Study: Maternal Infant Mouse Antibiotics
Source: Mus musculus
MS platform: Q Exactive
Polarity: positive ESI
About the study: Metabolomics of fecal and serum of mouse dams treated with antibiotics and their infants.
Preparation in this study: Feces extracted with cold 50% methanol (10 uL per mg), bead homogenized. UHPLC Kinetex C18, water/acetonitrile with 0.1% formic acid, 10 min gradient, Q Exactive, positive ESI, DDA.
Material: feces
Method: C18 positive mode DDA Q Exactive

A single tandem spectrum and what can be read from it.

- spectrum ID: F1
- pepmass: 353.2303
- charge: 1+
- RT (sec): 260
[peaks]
353.2302 <1000> "C18H34NaO5+ precursor"
336.2538 <223>
165.0912 <123> "C10H13O2+"
121.1014 <89>
109.1013 <98> "C8H13+"
107.0856 <118> "C8H11+"
95.0856 <132> "C7H11+"
93.0700 <88> "C7H9+"
81.0702 <112> "C6H9+"
62.0605 <147>
ID: Likely formula C18H34O5 ([M+Na]+, ion C18H34NaO5+). A better scan would help confirm this.
